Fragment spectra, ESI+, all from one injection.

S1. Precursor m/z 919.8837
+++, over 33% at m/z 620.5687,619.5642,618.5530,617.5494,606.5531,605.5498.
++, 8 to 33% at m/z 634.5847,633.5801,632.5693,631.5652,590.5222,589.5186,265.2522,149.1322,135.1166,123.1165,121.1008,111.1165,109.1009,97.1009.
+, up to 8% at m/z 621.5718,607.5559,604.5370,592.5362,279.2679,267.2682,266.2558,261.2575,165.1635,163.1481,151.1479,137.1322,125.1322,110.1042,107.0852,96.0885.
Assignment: Low-mass fragments fit 151.1479 C11H19+, 149.1322 C11H17+, 137.1322 C10H17+, 135.1166 C10H15+, 123.1165 C9H15+, 121.1008 C9H13+, 111.1165 C8H15+, 109.1009 C8H13+, 97.1009 C7H13+. No formula scored well. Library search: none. RT = 21.4 min CE 30.

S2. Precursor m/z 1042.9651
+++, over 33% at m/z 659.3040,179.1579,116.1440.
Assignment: Best ion formula, uncertain: C67H126NO6+. What was isolated is the M+2 isotope of that ion. RT = 21.4 min CE 30.

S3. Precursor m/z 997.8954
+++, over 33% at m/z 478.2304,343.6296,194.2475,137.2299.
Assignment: Best ion formula, uncertain: C64H118NO6+. What was isolated is the M+1 isotope of that ion. RT = 21.4 min CE 30.

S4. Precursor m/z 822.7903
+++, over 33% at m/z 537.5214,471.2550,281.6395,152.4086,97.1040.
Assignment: Best ion formula, uncertain: C52H104NO5+. RT = 21.4 min CE 30.

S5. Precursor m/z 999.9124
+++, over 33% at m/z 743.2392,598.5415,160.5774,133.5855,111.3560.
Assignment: Best ion formula, uncertain: C64H120NO6+. What was isolated is the M+1 isotope of that ion. RT = 21.4 min CE 30.

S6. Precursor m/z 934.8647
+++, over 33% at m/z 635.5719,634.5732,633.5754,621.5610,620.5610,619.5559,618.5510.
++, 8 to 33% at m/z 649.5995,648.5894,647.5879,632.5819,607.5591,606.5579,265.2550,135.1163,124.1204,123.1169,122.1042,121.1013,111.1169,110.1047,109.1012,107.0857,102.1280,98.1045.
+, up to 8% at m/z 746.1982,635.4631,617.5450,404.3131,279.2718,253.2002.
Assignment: Low-mass fragments fit 135.1163 C10H15+, 123.1169 C9H15+, 121.1013 C9H13+, 111.1169 C8H15+, 109.1012 C8H13+, 107.0857 C8H11+, 102.1280 C6H16N+. No formula scored well. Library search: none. RT = 21.4 min CE 30.

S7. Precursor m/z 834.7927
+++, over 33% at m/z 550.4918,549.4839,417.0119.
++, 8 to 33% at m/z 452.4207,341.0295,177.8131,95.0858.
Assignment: Best ion formula, uncertain: C53H104NO5+. A better scan would help confirm this. RT = 21.4 min CE 30.

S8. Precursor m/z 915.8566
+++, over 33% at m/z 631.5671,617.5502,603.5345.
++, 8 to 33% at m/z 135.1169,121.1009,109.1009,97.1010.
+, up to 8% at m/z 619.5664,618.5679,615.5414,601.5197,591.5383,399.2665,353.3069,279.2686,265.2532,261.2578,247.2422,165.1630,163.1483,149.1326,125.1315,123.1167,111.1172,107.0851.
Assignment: Best ion formula, uncertain: C59H112NO5+. RT = 21.4 min CE 30.

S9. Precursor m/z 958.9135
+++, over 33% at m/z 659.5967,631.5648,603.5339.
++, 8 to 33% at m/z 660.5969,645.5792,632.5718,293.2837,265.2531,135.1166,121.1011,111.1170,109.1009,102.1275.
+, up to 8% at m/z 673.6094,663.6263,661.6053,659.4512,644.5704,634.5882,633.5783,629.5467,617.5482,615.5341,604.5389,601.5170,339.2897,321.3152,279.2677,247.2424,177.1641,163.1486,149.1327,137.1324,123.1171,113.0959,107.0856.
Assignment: Low-mass fragments fit 137.1324 C10H17+, 135.1166 C10H15+, 121.1011 C9H13+, 111.1170 C8H15+, 109.1009 C8H13+, 107.0856 C8H11+, 102.1275 C6H16N+. No formula scored well. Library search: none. The spectrum may be mixed. RT = 21.5 min CE 30.

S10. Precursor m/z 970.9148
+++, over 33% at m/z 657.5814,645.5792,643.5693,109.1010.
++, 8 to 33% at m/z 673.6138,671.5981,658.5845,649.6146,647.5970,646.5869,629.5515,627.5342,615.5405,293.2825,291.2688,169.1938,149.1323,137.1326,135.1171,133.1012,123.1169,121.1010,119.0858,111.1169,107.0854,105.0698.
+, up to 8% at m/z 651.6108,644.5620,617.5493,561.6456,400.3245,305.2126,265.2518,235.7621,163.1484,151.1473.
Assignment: Best ion formula, uncertain: C63H120NO5+. Another ion of the same compound would help confirm this. Confidence 0.54. The spectrum may be mixed. RT = 21.4 min CE 30.
Assigned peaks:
  m/z 105.0698 C8H9+
  m/z 107.0854 C8H11+
  m/z 109.1010 C8H13+
  m/z 111.1169 C8H15+
  m/z 119.0858 C9H11+
  m/z 121.1010 C9H13+
  m/z 123.1169 C9H15+
  m/z 133.1012 C10H13+
  m/z 135.1171 C10H15+
  m/z 137.1326 C10H17+
  m/z 149.1323 C11H17+
  m/z 151.1473 C11H19+
  m/z 163.1484 C12H19+
  m/z 169.1938 C12H25+
  m/z 265.2518 C18H33O+
  m/z 293.2825 C20H37O+
  m/z 617.5493 C40H73O4+
  m/z 645.5792 C42H77O4+
  m/z 646.5869 C42H78O4+•
  m/z 647.5970 C42H79O4+
  m/z 657.5814 C43H77O4+

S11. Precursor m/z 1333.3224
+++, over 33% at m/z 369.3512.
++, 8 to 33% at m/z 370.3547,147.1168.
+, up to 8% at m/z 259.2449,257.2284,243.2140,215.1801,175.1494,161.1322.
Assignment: Low-mass fragments fit 161.1322 C12H17+, 147.1168 C11H15+. No formula scored well. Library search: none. RT = 21.5 min CE 30.

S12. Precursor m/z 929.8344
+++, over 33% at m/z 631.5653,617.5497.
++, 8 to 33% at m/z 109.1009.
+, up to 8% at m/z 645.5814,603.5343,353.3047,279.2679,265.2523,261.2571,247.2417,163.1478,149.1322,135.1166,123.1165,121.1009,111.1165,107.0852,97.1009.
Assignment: Best ion formula, uncertain: C59H110NO6+. The spectrum may be mixed. RT = 21.4 min CE 30.

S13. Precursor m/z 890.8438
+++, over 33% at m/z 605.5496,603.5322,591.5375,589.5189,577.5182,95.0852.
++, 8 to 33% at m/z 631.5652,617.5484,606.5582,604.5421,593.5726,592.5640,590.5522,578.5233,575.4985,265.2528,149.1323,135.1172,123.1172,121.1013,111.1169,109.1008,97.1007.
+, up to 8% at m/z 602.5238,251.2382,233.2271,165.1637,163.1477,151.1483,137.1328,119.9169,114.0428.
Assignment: Best ion formula, uncertain: C57H110NO5+. The spectrum may be mixed. RT = 21.4 min CE 30.

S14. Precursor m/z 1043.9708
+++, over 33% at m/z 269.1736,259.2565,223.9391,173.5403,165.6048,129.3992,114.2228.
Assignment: Best ion formula, uncertain: C66H127N2O6+. Another ion of the same compound would help confirm this. Much of the strong signal is not assigned to this ion. RT = 21.4 min CE 30.

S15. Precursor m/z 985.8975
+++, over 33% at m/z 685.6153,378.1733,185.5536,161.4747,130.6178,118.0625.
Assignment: Best ion formula, uncertain: C63H118NO6+. What was isolated is the M+1 isotope of that ion. RT = 21.5 min CE 30.

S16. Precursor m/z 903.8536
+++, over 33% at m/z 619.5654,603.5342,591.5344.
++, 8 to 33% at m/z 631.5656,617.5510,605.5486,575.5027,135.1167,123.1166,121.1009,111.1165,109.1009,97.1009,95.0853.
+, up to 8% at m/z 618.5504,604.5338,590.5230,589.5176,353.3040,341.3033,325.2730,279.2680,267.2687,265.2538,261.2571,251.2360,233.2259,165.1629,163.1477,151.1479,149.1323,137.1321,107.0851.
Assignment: Best ion formula, uncertain: C58H112NO5+. The spectrum may be mixed. RT = 21.4 min CE 30.

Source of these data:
Organism: Caenorhabditis elegans
MS platform: Thermo Orbitrap ID-X Tribrid
This injection: time: day 1 adult; method: positive mode lipidomics, C18; medium: NGM plates with OP50, 51 mM NaCl; genotype: wild type; material: whole worms (day 1 adults); chromatography: Reversed phase; Thermo Accucore Vanquish C18+ UHPLC (100 x 2.1mm, 1.5um)
Dataset: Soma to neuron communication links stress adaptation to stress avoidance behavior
